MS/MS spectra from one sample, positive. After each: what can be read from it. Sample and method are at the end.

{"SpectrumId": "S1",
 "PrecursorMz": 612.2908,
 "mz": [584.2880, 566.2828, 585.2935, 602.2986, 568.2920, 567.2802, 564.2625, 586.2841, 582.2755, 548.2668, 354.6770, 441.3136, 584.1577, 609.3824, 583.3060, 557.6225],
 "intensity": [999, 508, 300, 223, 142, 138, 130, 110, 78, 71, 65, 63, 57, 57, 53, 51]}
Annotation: Neutral losses: CO to 584.2880, CO2 to 568.2920. Observed at 6.2 min.

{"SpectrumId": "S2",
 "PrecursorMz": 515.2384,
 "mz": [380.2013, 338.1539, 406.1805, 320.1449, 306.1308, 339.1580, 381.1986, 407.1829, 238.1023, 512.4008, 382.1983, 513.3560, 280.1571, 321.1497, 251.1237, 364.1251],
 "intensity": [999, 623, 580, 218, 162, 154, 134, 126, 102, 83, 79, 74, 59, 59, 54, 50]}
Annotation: Ion C31H32FN2O4+, likely [M+H]+ of C31H31FN2O4; structure open. (p = 0.82). Observed at 6.4 min.
Annotated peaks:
- m/z 238.1023 C16H13FN+
- m/z 338.1539 C21H21FNO2+ (C10H11NO2 lost)
- m/z 380.2013 C24H27FNO2+ (C7H5NO2 lost)
- m/z 381.1986 C28H26F+ (C3H6N2O4 lost)
- m/z 382.1983 C23H28NO4+ (C8H4FN lost)
- m/z 406.1805 C25H25FNO3+ (C6H7NO lost)
Possible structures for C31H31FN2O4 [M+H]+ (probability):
- CC(C)c1c(C(=O)Nc2ccc(O)cc2)c(-c2ccccc2)c(-c2ccc(F)cc2)n1CCCCC(=O)O (in silico) 16%
- something else 84%

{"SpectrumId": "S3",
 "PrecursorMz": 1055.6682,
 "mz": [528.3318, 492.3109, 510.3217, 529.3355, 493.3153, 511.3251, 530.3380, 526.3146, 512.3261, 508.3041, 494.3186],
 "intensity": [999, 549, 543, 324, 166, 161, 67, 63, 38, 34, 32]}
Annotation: Best ion formula, uncertain: C62H91N2O12+. Observed at 6.2 min.

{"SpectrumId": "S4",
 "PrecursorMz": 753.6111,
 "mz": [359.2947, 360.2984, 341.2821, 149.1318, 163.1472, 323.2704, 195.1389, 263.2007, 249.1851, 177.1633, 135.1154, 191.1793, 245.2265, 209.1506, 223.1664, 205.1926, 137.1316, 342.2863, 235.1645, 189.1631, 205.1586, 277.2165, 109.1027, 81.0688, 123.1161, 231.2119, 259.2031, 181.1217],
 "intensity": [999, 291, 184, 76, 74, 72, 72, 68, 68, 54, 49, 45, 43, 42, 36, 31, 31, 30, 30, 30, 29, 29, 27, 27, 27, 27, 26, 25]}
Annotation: Small ions: 163.1472 C12H19+, 149.1318 C11H17+. Observed at 6.9 min.

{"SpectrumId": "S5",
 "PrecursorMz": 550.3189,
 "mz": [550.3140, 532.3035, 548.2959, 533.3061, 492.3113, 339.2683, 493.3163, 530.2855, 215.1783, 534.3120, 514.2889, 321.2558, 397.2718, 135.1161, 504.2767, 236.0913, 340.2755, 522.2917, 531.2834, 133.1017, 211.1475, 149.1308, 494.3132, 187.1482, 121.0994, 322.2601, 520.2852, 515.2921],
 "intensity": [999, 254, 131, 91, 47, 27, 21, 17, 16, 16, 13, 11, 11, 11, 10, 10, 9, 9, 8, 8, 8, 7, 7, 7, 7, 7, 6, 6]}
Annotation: Ion C31H45NNaO6+, likely [M+Na]+ of C31H45NO6; structure open. Observed at 6.2 min.

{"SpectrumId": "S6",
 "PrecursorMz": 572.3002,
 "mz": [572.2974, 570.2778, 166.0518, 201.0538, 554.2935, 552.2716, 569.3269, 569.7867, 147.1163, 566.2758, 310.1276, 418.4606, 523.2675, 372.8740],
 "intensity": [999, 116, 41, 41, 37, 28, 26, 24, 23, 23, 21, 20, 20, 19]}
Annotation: Small ions: 147.1163 C11H15+. Formula candidates: C30H42N3O8+ (score 0.27, explains 46%). Observed at 6.2 min.

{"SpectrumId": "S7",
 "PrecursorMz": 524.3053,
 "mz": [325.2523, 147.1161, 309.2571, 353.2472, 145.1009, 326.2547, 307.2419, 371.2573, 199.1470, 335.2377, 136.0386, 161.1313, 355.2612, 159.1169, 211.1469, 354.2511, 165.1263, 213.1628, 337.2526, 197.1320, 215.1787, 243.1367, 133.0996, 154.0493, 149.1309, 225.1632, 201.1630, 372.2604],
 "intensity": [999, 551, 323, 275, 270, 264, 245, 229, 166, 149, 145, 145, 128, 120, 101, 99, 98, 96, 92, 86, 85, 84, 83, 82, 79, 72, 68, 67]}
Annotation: Small ions: 165.1263 C11H17O+, 161.1313 C12H17+, 154.0493 C7H8NO3+, 149.1309 C11H17+, 147.1161 C11H15+, 145.1009 C11H13+, 133.0996 C10H13+. Observed at 6.0 min.

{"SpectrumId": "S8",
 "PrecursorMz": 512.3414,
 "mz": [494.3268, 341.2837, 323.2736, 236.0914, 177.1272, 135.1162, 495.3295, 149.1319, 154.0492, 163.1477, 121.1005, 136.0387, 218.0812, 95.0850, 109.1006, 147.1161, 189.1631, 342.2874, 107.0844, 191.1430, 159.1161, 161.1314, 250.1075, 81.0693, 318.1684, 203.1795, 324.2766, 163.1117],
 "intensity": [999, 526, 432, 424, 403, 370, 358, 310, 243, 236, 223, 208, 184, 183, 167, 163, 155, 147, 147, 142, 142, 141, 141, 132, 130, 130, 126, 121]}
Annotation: The ion is C31H46NO5+. Likely class: Steroids and steroid derivatives. (p = 0.98). Observed at 7.0 min.
Annotated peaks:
- m/z 81.0693 C6H9+
- m/z 95.0850 C7H11+
- m/z 107.0844 C8H11+
- m/z 109.1006 C8H13+
- m/z 121.1005 C9H13+
- m/z 135.1162 C10H15+
- m/z 136.0387 C7H6NO2+
- m/z 147.1161 C11H15+
- m/z 149.1319 C11H17+
- m/z 154.0492 C7H8NO3+
- m/z 159.1161 C12H15+
- m/z 161.1314 C12H17+
- m/z 163.1117 C11H15O+
- m/z 163.1477 C12H19+
- m/z 177.1272 C12H17O+
- m/z 189.1631 C14H21+
- m/z 236.0914 C12H14NO4+
- m/z 318.1684 C18H24NO4+ (C13H22O lost)

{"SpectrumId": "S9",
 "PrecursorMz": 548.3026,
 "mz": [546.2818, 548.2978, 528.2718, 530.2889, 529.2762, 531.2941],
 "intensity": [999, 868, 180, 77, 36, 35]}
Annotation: Formula candidates: C33H42NO6+ (score 0.52, explains 76%). Observed at 5.9 min.

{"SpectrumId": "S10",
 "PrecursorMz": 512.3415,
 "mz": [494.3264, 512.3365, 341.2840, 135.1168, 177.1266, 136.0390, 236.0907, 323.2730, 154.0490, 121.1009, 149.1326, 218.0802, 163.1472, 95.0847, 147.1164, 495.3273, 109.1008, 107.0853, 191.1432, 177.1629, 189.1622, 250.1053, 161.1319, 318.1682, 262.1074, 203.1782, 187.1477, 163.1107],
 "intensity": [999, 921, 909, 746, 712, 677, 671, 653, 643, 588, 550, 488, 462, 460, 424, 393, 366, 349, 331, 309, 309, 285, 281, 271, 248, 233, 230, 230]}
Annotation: Ion C31H46NO5+, likely [M+H]+ of C31H45NO5; structure open. Likely class: Steroids and steroid derivatives. (p = 0.97). Observed at 6.8 min.
Annotated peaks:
- m/z 95.0847 C7H11+
- m/z 107.0853 C8H11+
- m/z 109.1008 C8H13+
- m/z 121.1009 C9H13+
- m/z 135.1168 C10H15+
- m/z 136.0390 C7H6NO2+
- m/z 147.1164 C11H15+
- m/z 154.0490 C7H8NO3+
- m/z 161.1319 C12H17+
- m/z 163.1107 C11H15O+
- m/z 163.1472 C12H19+
- m/z 177.1266 C12H17O+
- m/z 177.1629 C13H21+
- m/z 187.1477 C14H19+
- m/z 189.1622 C14H21+
- m/z 203.1782 C15H23+
- m/z 218.0802 C12H12NO3+
- m/z 236.0907 C12H14NO4+
- m/z 250.1053 C13H16NO4+
- m/z 318.1682 C18H24NO4+ (C13H22O lost)
- m/z 323.2730 C24H35+ (C7H11NO5 lost)
- m/z 512.3365 precursor
Possible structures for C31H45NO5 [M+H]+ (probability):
- CC(CCC(=O)Nc1ccc(O)c(C(=O)O)c1)C1CCC2C3CCC4CC(O)CCC4(C)C3CCC12C (in silico) 20%
- CC(CCC(=O)Nc1ccc(O)c(C(=O)O)c1)C1CCC2C3C(O)CC4CCCCC4(C)C3CCC12C 5%
- something else 75%

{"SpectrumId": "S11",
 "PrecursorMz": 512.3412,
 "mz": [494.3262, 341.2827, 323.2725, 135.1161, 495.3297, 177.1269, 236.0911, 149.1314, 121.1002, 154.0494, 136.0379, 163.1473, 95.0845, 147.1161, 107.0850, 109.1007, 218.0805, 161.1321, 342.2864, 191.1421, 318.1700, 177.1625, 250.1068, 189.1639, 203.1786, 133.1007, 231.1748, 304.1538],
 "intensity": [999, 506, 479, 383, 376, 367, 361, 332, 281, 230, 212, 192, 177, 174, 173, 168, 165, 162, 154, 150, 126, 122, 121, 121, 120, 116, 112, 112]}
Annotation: The ion is C31H46NO5+. Likely class: Steroids and steroid derivatives. (p = 0.98). Observed at 7.0 min.
Annotated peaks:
- m/z 95.0845 C7H11+
- m/z 107.0850 C8H11+
- m/z 109.1007 C8H13+
- m/z 121.1002 C9H13+
- m/z 133.1007 C10H13+
- m/z 135.1161 C10H15+
- m/z 136.0379 C7H6NO2+
- m/z 147.1161 C11H15+
- m/z 149.1314 C11H17+
- m/z 154.0494 C7H8NO3+
- m/z 161.1321 C12H17+
- m/z 163.1473 C12H19+
- m/z 177.1269 C12H17O+
- m/z 177.1625 C13H21+
- m/z 191.1421 C13H19O+
- m/z 203.1786 C15H23+
- m/z 218.0805 C12H12NO3+
- m/z 236.0911 C12H14NO4+
- m/z 250.1068 C13H16NO4+
- m/z 304.1538 C17H22NO4+
- m/z 323.2725 C24H35+ (C7H11NO5 lost)
- m/z 341.2827 C24H37O+ (C7H9NO4 lost)

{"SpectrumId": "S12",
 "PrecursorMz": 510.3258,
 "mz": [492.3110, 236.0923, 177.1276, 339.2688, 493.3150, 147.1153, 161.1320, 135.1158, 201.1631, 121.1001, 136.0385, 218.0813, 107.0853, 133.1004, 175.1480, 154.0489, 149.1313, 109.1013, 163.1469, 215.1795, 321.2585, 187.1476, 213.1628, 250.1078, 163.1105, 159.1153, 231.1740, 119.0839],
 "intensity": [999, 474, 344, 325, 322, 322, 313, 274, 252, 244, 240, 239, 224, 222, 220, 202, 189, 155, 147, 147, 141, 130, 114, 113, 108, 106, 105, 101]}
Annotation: Best ion formula, uncertain: C31H44NO5+. (p = 0.70). Observed at 7.1 min.
Annotated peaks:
- m/z 107.0853 C8H11+
- m/z 109.1013 C8H13+
- m/z 119.0839 C9H11+
- m/z 121.1001 C9H13+
- m/z 133.1004 C10H13+
- m/z 135.1158 C10H15+
- m/z 136.0385 C7H6NO2+
- m/z 147.1153 C11H15+
- m/z 149.1313 C11H17+
- m/z 154.0489 C7H8NO3+
- m/z 159.1153 C12H15+
- m/z 161.1320 C12H17+
- m/z 163.1105 C11H15O+
- m/z 163.1469 C12H19+
- m/z 175.1480 C13H19+
- m/z 187.1476 C14H19+
- m/z 201.1631 C15H21+
- m/z 213.1628 C16H21+
- m/z 231.1740 C16H23O+
Possible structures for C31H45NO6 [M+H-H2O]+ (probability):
- CC(CCC(=O)Nc1ccc(O)c(C(=O)O)c1)C1CCC2C3CCC4CC(O)CCC4(C)C3CC(O)C12C (in silico) 20%
- something else 80%

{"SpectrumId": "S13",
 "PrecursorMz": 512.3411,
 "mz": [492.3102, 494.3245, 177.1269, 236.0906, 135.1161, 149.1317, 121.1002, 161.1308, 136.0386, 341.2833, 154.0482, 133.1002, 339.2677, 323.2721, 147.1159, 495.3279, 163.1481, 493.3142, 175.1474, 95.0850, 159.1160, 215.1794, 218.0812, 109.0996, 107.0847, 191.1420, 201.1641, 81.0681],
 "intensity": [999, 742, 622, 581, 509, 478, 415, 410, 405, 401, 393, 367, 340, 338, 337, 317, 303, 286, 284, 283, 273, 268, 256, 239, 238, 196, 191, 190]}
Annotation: The ion is C31H46NO5+. Likely class: Steroids and steroid derivatives. (p = 0.98). Observed at 7.1 min.
Annotated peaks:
- m/z 95.0850 C7H11+
- m/z 107.0847 C8H11+
- m/z 109.0996 C8H13+
- m/z 121.1002 C9H13+
- m/z 133.1002 C10H13+
- m/z 135.1161 C10H15+
- m/z 136.0386 C7H6NO2+
- m/z 147.1159 C11H15+
- m/z 149.1317 C11H17+
- m/z 154.0482 C7H8NO3+
- m/z 159.1160 C12H15+
- m/z 161.1308 C12H17+
- m/z 163.1481 C12H19+
- m/z 175.1474 C13H19+
- m/z 177.1269 C12H17O+
- m/z 191.1420 C13H19O+
- m/z 236.0906 C12H14NO4+
- m/z 323.2721 C24H35+ (C7H11NO5 lost)
- m/z 339.2677 C24H35O+ (C7H11NO4 lost)
- m/z 341.2833 C24H37O+ (C7H9NO4 lost)
- m/z 494.3245 C31H44NO4+ (H2O lost)

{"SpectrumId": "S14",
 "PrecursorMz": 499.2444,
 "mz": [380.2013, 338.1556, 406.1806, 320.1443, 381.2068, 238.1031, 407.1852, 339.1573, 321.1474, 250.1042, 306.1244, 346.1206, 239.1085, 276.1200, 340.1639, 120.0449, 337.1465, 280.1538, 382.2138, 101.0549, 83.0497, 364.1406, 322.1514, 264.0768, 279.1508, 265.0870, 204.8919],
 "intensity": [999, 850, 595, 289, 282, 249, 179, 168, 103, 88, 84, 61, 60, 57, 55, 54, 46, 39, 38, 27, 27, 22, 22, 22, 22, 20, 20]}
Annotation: Likely CC(C)c1c(C(=O)Nc2ccccc2)c(-c2ccccc2)c(-c2ccc(F)cc2)n1CCCCC(=O)O (C31H31FN2O3, [M+H]+). Observed at 6.6 min.

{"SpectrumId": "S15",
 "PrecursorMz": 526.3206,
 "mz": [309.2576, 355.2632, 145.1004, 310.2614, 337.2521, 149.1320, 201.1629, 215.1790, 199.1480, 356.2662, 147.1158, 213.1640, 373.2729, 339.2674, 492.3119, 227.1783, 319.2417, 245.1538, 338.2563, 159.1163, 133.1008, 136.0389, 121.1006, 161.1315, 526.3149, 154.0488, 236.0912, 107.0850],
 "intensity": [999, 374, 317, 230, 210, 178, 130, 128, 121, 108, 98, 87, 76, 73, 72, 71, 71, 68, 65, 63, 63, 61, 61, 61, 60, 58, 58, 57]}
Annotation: Small ions: 161.1315 C12H17+, 159.1163 C12H15+, 149.1320 C11H17+, 147.1158 C11H15+, 145.1004 C11H13+, 133.1008 C10H13+, 121.1006 C9H13+, 107.0850 C8H11+. Observed at 5.9 min.

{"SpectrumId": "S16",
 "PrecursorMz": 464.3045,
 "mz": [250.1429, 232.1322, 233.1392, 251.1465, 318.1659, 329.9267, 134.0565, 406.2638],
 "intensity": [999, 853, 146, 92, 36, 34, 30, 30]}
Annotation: Formula candidates: C26H42NO6+ (score 0.77, explains 84%). The first would be C26H41NO6 as [M+H]+. Under C26H42NO6+: peaks explained: 250.1429 C14H20NO3+, 232.1322 C14H18NO2+. Observed at 6.5 min.

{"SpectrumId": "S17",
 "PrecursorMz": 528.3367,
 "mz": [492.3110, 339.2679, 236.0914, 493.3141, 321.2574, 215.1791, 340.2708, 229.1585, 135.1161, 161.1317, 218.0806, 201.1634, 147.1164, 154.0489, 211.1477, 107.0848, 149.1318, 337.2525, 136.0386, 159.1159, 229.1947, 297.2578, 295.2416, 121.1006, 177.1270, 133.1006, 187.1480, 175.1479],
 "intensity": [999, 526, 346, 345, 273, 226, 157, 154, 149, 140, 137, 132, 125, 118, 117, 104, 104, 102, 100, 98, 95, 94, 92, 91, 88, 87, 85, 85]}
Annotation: The ion is C31H46NO6+. Likely class: Steroids and steroid derivatives. (p = 0.98). Observed at 6.2 min.
Annotated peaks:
- m/z 107.0848 C8H11+
- m/z 121.1006 C9H13+
- m/z 133.1006 C10H13+
- m/z 135.1161 C10H15+
- m/z 136.0386 C7H6NO2+
- m/z 147.1164 C11H15+
- m/z 149.1318 C11H17+
- m/z 154.0489 C7H8NO3+
- m/z 159.1159 C12H15+
- m/z 161.1317 C12H17+
- m/z 175.1479 C13H19+
- m/z 177.1270 C12H17O+
- m/z 201.1634 C15H21+
- m/z 211.1477 C16H19+
- m/z 215.1791 C16H23+
- m/z 218.0806 C12H12NO3+
- m/z 229.1585 C16H21O+
- m/z 229.1947 C17H25+
- m/z 236.0914 C12H14NO4+
- m/z 295.2416 C22H31+
- m/z 321.2574 C24H33+

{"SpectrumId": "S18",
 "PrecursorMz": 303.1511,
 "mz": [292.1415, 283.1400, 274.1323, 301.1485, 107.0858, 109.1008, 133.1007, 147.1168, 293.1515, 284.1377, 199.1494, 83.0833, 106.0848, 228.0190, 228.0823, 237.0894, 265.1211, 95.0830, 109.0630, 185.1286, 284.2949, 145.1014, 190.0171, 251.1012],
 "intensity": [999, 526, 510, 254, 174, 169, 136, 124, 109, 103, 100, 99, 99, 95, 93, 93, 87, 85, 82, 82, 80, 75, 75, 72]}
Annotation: Neutral losses: HF to 283.1400. Small ions: 147.1168 C11H15+, 133.1007 C10H13+, 109.1008 C8H13+. Observed at 5.9 min.

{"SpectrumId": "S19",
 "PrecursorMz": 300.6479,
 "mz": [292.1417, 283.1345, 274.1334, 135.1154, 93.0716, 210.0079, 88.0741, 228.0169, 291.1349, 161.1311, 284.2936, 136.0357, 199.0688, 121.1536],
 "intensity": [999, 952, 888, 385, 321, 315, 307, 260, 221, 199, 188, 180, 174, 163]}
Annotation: Unknown. Observed at 5.9 min.

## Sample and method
Species: Homo sapiens
Instrument: maXis
Preparation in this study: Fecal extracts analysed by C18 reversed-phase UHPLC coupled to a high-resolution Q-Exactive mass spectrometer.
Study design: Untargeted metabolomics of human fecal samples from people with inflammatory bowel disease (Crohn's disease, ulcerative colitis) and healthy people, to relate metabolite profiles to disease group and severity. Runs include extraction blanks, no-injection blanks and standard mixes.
Sample: material: feces; clinical group: Crohn's disease
Study: IBD Severity Part 2 Human Samples
Accession: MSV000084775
